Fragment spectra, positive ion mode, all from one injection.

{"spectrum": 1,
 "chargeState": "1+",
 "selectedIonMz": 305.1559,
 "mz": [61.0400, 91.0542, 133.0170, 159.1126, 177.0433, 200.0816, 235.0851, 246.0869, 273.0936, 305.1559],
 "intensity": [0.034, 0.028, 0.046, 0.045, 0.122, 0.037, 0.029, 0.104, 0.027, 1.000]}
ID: Fragments with one fitting formula: 91.0542 C7H7+. Commonly read as 91.0542 (benzyl or tropylium), though other structures fit. No formula scored well. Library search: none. RT 53 s.

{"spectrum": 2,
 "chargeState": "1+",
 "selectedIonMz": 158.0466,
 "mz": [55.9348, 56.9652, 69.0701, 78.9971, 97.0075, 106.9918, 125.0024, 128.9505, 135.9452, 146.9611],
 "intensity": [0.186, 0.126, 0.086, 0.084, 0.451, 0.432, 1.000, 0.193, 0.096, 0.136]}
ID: Fragments with one fitting formula: 69.0701 C5H9+. No formula scored well. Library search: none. RT 56 s.

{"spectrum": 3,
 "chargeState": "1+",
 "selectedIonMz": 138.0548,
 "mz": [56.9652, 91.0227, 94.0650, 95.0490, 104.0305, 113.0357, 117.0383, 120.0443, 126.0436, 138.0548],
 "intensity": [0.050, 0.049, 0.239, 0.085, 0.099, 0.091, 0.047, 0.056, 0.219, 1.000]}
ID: Composition C7H8NO2+; not identified further. RT 41 s.

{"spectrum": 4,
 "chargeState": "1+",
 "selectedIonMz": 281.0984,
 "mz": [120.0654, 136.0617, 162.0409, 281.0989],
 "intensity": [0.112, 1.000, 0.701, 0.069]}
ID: [M+H]+ of C10H12N6O4; best candidate, uncertain: 3-hydroxy-2-(7H-purin-6-ylcarbamoylamino)butanoic acid, CC(O)C(NC(=O)Nc1ncnc2nc[nH]c12)C(=O)O. Estimated probability 0.66. RT 45 s.
Chance of each structure for C10H12N6O4 [M+H]+: 3-hydroxy-2-(7H-purin-6-ylcarbamoylamino)butanoic acid, CC(O)C(NC(=O)Nc1ncnc2nc[nH]c12)C(=O)O, p=66% | not listed, p=34%
Peak assignments: 281.0989 = precursor | 162.0409 = C6H4N5O+ (C4H9NO3 lost) | 136.0617 = C5H6N5+ (C5H7NO4 lost) | 120.0654 = C4H10NO3+ (C6H3N5O lost)

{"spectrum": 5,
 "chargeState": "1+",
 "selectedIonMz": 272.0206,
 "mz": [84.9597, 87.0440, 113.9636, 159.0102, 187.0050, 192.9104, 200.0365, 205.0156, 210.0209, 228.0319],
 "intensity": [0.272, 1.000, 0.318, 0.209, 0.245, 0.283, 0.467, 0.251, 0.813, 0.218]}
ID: Precursor loses CO2 to 228.0319. Fragments with one fitting formula: 87.0440 C4H7O2+. No formula scored well. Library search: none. RT 57 s.

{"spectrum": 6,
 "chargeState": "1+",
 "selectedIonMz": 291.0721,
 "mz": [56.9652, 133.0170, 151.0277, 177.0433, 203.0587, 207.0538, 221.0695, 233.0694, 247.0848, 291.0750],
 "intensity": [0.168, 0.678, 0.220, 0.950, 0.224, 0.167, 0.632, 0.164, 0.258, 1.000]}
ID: Reads as calcium adduct ion (CaC8H20O7Na+). Estimated probability 0.58. RT 41 s.

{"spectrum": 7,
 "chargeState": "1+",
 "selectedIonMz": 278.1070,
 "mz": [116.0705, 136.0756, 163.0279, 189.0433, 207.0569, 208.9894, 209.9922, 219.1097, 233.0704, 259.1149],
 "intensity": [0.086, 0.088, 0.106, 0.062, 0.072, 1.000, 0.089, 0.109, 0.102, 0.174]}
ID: Fragments with one fitting formula: 136.0756 C8H10NO+, 116.0705 C5H10NO2+. No formula scored well. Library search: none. RT 46 s.

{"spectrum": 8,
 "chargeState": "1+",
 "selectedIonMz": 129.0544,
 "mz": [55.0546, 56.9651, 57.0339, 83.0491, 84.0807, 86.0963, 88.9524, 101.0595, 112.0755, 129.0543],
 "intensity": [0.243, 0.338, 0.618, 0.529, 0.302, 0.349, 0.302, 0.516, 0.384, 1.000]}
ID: Precursor loses CO to 101.0595, CH2O2 to 83.0491, C2H2O3 to 55.0546. Fragments with one fitting formula: 101.0595 C5H9O2+, 83.0491 C5H7O+, 57.0339 C3H5O+, 55.0546 C4H7+. No formula scored well. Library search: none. RT 54 s.

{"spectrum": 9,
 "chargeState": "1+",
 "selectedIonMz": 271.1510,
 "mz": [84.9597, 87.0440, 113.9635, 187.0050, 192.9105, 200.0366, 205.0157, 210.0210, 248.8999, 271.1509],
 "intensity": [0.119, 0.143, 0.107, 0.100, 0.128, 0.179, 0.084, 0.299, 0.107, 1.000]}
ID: Reads as inorganic or metal-containing ion. This scan alone may not settle the call. Estimated probability 0.78. RT 58 s.

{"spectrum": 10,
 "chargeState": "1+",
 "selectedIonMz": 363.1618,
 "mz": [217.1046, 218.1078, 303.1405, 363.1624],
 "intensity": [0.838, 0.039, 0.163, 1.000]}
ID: C14H28NaO9+; most likely C14H28O9 as [M+Na]+. No structure assigned. Estimated probability 0.89. RT 58 s.
Chance of each structure for C14H28O9 [M+Na]+: CC1OC(OCCOCCOCCOCCO)C(O)C(O)C1O (in silico), p=14% | not listed, p=86%
Peak assignments: 363.1624 = precursor | 303.1405 = C12H24NaO7+ (C2H4O2 lost) | 217.1046 = C8H18NaO5+ (C6H10O4 lost)

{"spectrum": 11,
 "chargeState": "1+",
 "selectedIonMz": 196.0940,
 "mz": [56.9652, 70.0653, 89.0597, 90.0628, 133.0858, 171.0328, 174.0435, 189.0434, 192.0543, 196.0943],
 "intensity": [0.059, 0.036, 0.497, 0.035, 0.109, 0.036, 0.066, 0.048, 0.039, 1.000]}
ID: C8H15NNaO3+; most likely C8H15NO3 as [M+Na]+. No structure assigned. Another ion of the same compound would help confirm this. Estimated probability 0.84. RT 44 s.
Peak assignments: 196.0943 = precursor | 89.0597 = C4H9O2+ (C4H6NNaO lost) | 70.0653 = C4H8N+ (C4H7NaO3 lost)

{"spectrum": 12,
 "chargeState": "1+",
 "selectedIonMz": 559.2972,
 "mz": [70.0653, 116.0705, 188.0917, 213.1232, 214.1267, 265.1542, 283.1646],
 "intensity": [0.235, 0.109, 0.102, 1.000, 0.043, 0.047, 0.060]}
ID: Fragments with one fitting formula: 116.0705 C5H10NO2+, 70.0653 C4H8N+. Commonly read as 70.0653 (proline immonium), though other structures fit. Candidate ion formulas, none certain: C25H43N4O10+ 0.16. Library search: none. RT 59 s.

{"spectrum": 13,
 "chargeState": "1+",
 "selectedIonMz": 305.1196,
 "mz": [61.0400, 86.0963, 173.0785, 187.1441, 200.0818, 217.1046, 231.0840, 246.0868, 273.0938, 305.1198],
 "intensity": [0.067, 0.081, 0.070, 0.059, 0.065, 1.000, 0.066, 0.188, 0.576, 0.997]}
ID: Tentative composition C11H22NaO8+. This scan alone may not settle the call. Estimated probability 0.58. RT 59 s.
Peak assignments: 305.1198 = precursor | 273.0938 = C10H18NaO7+ (CH4O lost) | 231.0840 = C8H16NaO6+ (C3H6O2 lost) | 217.1046 = C8H18NaO5+ (C3H4O3 lost) | 173.0785 = C6H14NaO4+ (C5H8O4 lost)

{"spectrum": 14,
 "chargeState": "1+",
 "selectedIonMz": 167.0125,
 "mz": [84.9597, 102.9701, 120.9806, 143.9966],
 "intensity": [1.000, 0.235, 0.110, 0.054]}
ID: Reads as inorganic or metal-containing ion. Estimated probability 0.80. RT 54 s.

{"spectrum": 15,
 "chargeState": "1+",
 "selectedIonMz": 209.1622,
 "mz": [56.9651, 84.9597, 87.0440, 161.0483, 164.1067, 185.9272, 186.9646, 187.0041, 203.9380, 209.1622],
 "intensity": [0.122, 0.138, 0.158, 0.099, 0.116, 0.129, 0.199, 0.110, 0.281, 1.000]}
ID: Composition C10H22N2NaO+; not identified further. Another ion of the same compound would help confirm this. RT 55 s.

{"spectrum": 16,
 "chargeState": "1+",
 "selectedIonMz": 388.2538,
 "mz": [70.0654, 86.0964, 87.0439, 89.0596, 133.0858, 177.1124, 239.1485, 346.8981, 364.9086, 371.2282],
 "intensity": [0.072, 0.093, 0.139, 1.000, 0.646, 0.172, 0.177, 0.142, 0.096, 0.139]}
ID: Likely Octaethylene glycol, OCCOCCOCCOCCOCCOCCOCCOCCO (C16H34O9, [M+NH4]+). Likely class: Organooxygen compounds. Estimated probability 0.86. RT 58 s.
Chance of each structure for C16H34O9 [M+NH4]+: Octaethylene glycol, OCCOCCOCCOCCOCCOCCOCCOCCO, p=86% | not listed, p=14%
Peak assignments: 371.2282 = C16H35O9+ (NH3 lost) | 239.1485 = C10H23O6+ (piece *OCCOCCOCCOCCOCCO) | 177.1124 = C8H17O4+ (piece *CCOCCOCCOCCO) | 89.0596 = C4H9O2+ (piece *CCOCCO) | 87.0439 = C4H7O2+

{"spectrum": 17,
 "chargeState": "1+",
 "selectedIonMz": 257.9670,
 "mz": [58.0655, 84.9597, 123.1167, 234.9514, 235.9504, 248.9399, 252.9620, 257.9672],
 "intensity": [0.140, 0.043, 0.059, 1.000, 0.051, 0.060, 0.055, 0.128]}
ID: No formula scored well. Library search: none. RT 57 s.

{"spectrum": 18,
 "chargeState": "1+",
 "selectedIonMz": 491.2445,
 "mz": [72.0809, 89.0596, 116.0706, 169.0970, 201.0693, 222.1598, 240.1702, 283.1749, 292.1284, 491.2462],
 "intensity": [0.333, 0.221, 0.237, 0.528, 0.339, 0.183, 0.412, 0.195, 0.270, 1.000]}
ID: Fragments with one fitting formula: 169.0970 C8H13N2O2+, 116.0706 C5H10NO2+, 89.0596 C4H9O2+, 72.0809 C4H10N+. Commonly read as 89.0596 (polyethylene glycol unit), though other structures fit. No formula scored well. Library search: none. RT 57 s.

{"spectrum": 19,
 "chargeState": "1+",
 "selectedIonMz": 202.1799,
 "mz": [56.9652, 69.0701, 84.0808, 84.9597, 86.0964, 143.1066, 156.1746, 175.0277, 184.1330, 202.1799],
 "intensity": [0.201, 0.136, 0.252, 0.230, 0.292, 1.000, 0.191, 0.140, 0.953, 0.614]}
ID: Tentative composition C11H24NO2+. Estimated probability 0.63. RT 59 s.
Peak assignments: 202.1799 = precursor | 156.1746 = C10H22N+ (CH2O2 lost) | 143.1066 = C8H15O2+ (C3H9N lost) | 86.0964 = C5H12N+ (C6H12O2 lost) | 84.0808 = C5H10N+ (C6H14O2 lost) | 69.0701 = C5H9+ (C6H15NO2 lost)

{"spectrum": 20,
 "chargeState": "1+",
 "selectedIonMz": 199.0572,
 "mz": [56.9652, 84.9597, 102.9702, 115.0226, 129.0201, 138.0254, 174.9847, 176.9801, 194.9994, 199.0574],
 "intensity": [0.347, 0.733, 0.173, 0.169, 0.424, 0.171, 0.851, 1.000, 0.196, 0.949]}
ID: No formula scored well. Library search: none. RT 55 s.

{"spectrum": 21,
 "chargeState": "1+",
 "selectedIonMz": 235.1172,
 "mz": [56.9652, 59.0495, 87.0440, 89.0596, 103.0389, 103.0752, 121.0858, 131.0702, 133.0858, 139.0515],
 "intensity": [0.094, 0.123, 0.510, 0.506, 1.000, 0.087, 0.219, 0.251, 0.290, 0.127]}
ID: Tentative composition C10H19O6+. Estimated probability 0.81. RT 41 s.
Chance of each structure: O=C1COCCOCCOCCOCCO1 as [M+H]+ (in silico), p=11% | O=C(CO)OCCOCCOCCOCCO as [M+H-H2O]+, p=3% | not listed, p=86%
Peak assignments: 131.0702 = C6H11O3+ (C4H8O3 lost) | 121.0858 = C5H13O3+ (C5H6O3 lost) | 103.0752 = C5H11O2+ (C5H8O4 lost) | 103.0389 = C4H7O3+ (C6H12O3 lost) | 89.0596 = C4H9O2+ (C6H10O4 lost) | 87.0440 = C4H7O2+ (C6H12O4 lost) | 59.0495 = C3H7O+ (C7H12O5 lost)

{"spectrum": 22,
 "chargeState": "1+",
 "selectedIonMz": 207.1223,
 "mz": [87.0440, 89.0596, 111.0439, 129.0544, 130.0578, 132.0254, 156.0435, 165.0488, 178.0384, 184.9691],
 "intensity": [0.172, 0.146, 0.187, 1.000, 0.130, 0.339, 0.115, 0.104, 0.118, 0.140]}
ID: C9H19O5+; most likely C9H18O5 as [M+H]+. No structure assigned. Estimated probability 0.74. RT 46 s.
Peak assignments: 129.0544 = C6H9O3+ (C3H10O2 lost) | 111.0439 = C6H7O2+ (C3H12O3 lost) | 89.0596 = C4H9O2+ (C5H10O3 lost) | 87.0440 = C4H7O2+ (C5H12O3 lost)

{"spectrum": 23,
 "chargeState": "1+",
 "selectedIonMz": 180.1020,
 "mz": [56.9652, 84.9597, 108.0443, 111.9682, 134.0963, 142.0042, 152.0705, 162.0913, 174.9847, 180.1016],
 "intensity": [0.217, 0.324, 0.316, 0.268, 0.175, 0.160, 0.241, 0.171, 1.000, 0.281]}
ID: C10H14NO2+; most likely C10H13NO2 as [M+H]+. No structure assigned. Some main peaks are unassigned, so the spectrum may be mixed. RT 59 s.

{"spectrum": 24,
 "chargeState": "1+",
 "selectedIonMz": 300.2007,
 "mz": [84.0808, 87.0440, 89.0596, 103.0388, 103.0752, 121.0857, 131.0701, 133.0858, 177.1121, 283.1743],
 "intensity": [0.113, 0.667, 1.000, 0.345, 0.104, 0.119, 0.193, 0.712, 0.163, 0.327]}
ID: Likely Hexaethylene glycol, OCCOCCOCCOCCOCCOCCO (C12H26O7, [M+NH4]+). Likely class: Organooxygen compounds. Estimated probability 0.77. RT 57 s.
Chance of each structure for C12H26O7 [M+NH4]+: Hexaethylene glycol, OCCOCCOCCOCCOCCOCCO, p=77% | not listed, p=23%
Peak assignments: 283.1743 = C12H27O7+ (NH3 lost) | 131.0701 = C6H11O3+ (C6H19NO4 lost) | 121.0857 = C5H13O3+ (piece *COCCOCCO) | 103.0752 = C5H11O2+ (C7H19NO5 lost) | 103.0388 = C4H7O3+ (C8H23NO4 lost) | 89.0596 = C4H9O2+ (piece *CCOCCO) | 87.0440 = C4H7O2+

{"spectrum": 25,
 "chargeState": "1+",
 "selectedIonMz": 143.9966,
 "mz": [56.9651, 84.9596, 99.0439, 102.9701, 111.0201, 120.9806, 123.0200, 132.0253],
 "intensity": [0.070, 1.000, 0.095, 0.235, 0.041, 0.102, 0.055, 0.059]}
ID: Reads as inorganic or metal-containing ion. This scan alone may not settle the call. Estimated probability 0.78. RT 55 s.

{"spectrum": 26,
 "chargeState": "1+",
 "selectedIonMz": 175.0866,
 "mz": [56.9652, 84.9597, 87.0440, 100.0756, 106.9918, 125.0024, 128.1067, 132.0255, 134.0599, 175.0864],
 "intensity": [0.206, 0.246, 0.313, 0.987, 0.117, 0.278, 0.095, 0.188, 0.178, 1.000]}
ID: Tentative composition C10H11N2O+. RT 56 s.

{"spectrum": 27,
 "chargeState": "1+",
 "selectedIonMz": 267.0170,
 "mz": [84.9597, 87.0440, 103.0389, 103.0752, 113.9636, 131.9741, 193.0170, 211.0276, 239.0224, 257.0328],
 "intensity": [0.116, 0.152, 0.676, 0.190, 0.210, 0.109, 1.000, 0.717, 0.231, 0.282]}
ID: Reads as metal adduct ion. This scan alone may not settle the call. Estimated probability 0.87. RT 53 s.

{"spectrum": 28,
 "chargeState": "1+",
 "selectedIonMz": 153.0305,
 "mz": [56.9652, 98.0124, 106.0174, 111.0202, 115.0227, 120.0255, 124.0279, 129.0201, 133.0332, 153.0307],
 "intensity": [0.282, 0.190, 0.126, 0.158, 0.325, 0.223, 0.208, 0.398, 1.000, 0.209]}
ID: Precursor loses C2H2O to 111.0202. No formula scored well. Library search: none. RT 52 s.

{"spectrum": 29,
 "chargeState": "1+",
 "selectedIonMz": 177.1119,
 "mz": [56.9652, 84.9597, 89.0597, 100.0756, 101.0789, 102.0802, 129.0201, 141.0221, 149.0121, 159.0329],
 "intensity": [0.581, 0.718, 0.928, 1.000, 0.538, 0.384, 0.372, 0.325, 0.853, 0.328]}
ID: Tentative composition C8H17O4+. Some main peaks are unassigned, so the spectrum may be mixed. RT 47 s.

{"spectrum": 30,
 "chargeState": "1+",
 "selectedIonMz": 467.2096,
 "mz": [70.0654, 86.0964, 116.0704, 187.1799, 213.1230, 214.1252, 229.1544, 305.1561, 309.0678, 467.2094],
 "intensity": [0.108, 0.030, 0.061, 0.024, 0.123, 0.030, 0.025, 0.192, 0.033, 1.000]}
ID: Precursor loses C6H10O5 to 305.1561. Fragments with one fitting formula: 116.0704 C5H10NO2+, 86.0964 C5H12N+, 70.0654 C4H8N+. Commonly read as 86.0964 (leucine or isoleucine immonium), 70.0654 (proline immonium), though other structures fit. No formula scored well. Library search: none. RT 57 s.

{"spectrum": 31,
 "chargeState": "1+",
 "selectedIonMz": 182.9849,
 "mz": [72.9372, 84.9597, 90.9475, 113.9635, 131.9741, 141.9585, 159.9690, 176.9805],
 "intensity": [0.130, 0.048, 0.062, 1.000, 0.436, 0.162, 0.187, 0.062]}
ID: Reads as inorganic or metal-containing ion. Estimated probability 0.80. RT 53 s.

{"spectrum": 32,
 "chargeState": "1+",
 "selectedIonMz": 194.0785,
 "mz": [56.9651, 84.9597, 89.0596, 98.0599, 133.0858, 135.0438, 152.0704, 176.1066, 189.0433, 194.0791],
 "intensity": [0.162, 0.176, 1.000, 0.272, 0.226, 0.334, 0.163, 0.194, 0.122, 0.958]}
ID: C8H13NNaO3+; most likely C8H13NO3 as [M+Na]+. No structure assigned. Another ion of the same compound would help confirm this. Estimated probability 0.77. RT 55 s.
Peak assignments: 194.0791 = precursor | 152.0704 = C8H10NO2+ (H3NaO lost) | 135.0438 = C8H7O2+ (H6NNaO lost) | 98.0599 = C5H8NO+ (C3H5NaO2 lost) | 89.0596 = C4H9O2+ (C4H4NNaO lost)

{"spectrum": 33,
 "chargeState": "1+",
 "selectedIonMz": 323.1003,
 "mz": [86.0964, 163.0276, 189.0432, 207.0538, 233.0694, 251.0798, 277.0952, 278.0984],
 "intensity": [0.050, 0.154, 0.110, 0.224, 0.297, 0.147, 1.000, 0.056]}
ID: Reads as metal adduct ion. Estimated probability 0.51. RT 41 s.

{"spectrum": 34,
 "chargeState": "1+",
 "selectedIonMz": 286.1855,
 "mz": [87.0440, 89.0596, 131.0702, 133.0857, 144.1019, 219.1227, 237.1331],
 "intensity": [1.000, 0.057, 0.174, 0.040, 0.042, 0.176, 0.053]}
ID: C11H28NO7+; most likely C11H24O7 as [M+NH4]+. No structure assigned. Estimated probability 0.85. RT 58 s.
Chance of each structure for C11H24O7 [M+NH4]+: COC(O)COCCOCCOCCOCCO, p=23% | not listed, p=77%
Peak assignments: 237.1331 = C10H21O6+ (CH7NO lost) | 219.1227 = C10H19O5+ (CH9NO2 lost) | 131.0702 = C6H11O3+ (C5H17NO4 lost) | 89.0596 = C4H9O2+ (C7H19NO5 lost) | 87.0440 = C4H7O2+ (C7H21NO5 lost)

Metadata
Sample origin: Homo sapiens
Mass spectrometer: Q Exactive
Study design: Untargeted metabolomics of stool from healthy participants, part of a study of eating behavior development.
Run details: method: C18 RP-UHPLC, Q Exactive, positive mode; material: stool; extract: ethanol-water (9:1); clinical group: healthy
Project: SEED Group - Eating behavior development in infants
Tags: Metabolomics
Repository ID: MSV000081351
